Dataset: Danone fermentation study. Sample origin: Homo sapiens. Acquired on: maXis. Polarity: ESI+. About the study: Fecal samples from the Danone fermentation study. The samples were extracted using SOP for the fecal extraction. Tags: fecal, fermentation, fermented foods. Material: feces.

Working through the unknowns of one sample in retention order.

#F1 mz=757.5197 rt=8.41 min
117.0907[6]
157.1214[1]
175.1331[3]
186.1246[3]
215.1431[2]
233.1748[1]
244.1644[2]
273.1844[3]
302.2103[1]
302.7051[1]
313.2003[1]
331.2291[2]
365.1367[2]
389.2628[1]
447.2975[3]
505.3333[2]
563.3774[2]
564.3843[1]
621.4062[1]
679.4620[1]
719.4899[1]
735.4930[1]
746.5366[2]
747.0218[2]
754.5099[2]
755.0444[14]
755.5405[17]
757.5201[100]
Ion formula probably C41H75NO9P+. What was isolated is the M+1 isotope of that ion.

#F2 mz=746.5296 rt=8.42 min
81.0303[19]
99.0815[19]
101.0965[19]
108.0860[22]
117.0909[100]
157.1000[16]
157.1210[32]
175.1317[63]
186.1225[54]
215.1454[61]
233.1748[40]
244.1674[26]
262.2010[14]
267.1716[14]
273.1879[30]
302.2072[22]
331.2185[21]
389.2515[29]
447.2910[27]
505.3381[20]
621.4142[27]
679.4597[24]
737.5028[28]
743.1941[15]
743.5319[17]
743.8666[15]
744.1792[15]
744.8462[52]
Small ions: 101.0965 C6H13O+.

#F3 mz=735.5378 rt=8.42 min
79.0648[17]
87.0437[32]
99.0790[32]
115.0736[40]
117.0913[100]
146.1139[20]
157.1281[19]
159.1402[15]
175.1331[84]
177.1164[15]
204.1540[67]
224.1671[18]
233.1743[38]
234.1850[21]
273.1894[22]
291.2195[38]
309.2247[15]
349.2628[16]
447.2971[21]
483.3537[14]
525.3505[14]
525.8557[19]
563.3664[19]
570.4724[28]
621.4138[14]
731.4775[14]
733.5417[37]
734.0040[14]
Small ions: 117.0913 C6H13O2+, 87.0437 C4H7O2+.

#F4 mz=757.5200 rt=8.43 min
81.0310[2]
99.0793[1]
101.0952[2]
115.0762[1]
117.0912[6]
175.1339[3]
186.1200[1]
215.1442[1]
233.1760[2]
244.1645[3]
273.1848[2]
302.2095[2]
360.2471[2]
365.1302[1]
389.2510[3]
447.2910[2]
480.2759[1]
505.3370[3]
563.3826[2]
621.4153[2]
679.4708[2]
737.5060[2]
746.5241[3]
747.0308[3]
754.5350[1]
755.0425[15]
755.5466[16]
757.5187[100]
Ion formula probably C41H75NO9P+. What was isolated is the M+1 isotope of that ion.

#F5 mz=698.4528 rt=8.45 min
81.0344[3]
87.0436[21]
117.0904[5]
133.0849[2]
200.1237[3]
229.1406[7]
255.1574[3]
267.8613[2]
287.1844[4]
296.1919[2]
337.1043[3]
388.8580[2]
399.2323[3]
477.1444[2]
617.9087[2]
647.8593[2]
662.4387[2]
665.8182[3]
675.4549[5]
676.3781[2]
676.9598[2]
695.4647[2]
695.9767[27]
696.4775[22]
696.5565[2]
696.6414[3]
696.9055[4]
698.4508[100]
Small ions: 87.0436 C4H7O2+.

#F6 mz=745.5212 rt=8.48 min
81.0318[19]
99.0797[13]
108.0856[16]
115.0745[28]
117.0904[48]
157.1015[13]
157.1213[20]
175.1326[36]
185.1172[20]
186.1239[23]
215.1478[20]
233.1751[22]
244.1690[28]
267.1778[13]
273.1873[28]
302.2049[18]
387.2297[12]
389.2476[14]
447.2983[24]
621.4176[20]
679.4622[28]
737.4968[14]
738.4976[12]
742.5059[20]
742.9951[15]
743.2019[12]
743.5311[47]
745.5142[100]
Small ions: 157.1015 C12H13+.

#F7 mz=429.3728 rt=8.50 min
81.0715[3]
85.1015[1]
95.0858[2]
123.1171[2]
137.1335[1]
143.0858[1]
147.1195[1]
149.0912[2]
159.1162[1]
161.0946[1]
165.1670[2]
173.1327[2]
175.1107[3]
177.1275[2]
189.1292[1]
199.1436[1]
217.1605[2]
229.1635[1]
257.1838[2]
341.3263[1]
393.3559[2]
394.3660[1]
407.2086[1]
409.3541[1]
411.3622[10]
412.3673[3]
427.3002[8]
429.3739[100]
The ion is C29H49O2+.

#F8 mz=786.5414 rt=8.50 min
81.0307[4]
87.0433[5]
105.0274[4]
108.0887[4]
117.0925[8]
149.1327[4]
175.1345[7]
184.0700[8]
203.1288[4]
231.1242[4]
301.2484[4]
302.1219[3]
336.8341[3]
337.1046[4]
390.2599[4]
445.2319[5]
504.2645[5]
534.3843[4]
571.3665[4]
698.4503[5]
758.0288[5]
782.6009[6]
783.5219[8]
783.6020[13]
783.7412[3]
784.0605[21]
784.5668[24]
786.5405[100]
Ion formula probably C46H77NO7P+. A better scan would help confirm this.

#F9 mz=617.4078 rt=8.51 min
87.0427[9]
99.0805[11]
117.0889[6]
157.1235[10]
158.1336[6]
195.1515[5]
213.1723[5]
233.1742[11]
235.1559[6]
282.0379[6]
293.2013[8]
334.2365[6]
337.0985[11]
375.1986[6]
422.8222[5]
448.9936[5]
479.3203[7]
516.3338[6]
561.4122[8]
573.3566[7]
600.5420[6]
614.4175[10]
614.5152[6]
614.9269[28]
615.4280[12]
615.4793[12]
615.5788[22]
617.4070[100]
Ion formula probably C36H57O8+. A better scan would help confirm this.

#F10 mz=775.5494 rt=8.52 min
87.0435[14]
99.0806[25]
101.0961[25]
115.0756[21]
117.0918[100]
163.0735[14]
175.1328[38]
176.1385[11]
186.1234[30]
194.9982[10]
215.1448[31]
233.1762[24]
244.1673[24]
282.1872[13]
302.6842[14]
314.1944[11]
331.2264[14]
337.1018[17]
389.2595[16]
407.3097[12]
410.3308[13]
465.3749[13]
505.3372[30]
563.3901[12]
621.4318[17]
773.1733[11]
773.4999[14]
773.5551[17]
Small ions: 115.0756 C6H11O2+, 101.0961 C6H13O+, 99.0806 C6H11O+, 87.0435 C4H7O2+.

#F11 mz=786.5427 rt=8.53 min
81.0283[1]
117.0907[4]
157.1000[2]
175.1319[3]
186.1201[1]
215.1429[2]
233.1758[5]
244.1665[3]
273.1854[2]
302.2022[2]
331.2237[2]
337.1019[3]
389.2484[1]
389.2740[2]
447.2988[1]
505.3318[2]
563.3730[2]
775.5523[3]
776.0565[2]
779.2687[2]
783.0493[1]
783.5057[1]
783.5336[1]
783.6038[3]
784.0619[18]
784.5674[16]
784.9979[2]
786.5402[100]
Ion formula probably C46H77NO7P+. A better scan would help confirm this.

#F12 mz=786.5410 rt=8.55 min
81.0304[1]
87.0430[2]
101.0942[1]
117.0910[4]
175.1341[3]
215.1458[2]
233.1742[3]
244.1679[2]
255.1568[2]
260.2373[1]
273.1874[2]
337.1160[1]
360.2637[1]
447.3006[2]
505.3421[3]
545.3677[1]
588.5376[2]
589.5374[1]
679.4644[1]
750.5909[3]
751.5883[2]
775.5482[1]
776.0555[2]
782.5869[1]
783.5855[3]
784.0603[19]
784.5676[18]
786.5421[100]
Ion formula probably C46H77NO7P+. A better scan would help confirm this.

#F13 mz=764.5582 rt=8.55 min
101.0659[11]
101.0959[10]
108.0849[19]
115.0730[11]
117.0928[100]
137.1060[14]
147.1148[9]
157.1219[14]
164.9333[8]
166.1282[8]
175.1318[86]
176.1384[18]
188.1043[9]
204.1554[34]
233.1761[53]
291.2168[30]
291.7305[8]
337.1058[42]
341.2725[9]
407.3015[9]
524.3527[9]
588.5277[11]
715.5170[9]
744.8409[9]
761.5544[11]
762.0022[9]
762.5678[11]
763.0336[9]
Ion formula probably C44H79NO7P+. A better scan would help confirm this.

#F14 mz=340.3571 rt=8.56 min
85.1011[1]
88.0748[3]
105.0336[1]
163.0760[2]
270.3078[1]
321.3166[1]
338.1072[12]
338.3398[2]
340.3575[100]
Ion formula probably C22H46NO+.

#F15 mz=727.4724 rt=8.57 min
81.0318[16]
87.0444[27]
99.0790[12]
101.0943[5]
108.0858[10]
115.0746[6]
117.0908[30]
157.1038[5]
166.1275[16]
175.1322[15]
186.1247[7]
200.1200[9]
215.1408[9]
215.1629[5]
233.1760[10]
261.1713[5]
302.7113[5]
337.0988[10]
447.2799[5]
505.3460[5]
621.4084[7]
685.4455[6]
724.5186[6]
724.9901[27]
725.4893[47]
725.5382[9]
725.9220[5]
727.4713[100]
Small ions: 87.0444 C4H7O2+.

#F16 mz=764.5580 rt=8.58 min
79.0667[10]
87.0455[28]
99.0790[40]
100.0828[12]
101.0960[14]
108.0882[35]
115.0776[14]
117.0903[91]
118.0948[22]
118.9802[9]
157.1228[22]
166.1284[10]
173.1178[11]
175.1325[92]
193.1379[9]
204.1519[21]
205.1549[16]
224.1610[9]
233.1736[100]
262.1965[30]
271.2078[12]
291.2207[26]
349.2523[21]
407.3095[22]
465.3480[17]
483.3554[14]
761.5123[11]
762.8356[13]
Tentatively the lipid PC 36:4 (C44H80NO8P, [M+H-H2O]+). A better scan would help confirm this.
Peak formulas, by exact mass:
m/z 465.3480 C28H50O3P+
m/z 349.2523 C25H33O+
m/z 233.1736 C12H25O4+
m/z 175.1325 C9H19O3+
m/z 173.1178 C9H17O3+
m/z 157.1228 C9H17O2+
m/z 117.0903 C6H13O2+
m/z 101.0960 C6H13O+

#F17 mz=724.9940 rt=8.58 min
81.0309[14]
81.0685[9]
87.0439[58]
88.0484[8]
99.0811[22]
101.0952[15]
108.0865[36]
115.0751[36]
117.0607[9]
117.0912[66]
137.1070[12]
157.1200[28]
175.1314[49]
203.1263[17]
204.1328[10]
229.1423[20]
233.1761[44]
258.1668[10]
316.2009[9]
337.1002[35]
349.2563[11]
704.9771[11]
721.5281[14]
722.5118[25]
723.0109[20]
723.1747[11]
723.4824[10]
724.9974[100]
Small ions: 137.1070 C8H13N2+, 117.0912 C6H13O2+, 99.0811 C6H11O+, 87.0439 C4H7O2+.

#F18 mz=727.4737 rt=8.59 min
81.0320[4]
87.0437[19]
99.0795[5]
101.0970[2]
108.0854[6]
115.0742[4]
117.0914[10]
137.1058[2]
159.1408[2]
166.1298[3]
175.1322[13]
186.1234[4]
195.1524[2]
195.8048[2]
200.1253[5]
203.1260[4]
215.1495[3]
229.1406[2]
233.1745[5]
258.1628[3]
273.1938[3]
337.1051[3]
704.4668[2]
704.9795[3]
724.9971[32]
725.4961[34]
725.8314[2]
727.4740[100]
Small ions: 117.0914 C6H13O2+, 87.0437 C4H7O2+.

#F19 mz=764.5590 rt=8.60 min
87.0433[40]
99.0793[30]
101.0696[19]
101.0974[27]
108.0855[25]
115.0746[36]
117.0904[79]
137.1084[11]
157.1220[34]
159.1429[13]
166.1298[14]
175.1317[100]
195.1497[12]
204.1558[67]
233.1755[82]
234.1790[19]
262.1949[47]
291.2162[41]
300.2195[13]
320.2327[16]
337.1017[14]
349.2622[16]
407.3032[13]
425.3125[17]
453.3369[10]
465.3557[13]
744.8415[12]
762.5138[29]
Tentatively the lipid PC 36:4 (C44H80NO8P, [M+H-H2O]+). A better scan would help confirm this.
Peak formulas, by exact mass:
m/z 453.3369 C30H45O3+
m/z 407.3032 C24H41NO4+•
m/z 349.2622 C21H35NO3+•
m/z 320.2327 C16H35NO3P+
m/z 233.1755 C12H25O4+
m/z 175.1317 C9H19O3+
m/z 157.1220 C9H17O2+
m/z 117.0904 C6H13O2+
m/z 115.0746 C6H11O2+
m/z 87.0433 C4H7O2+
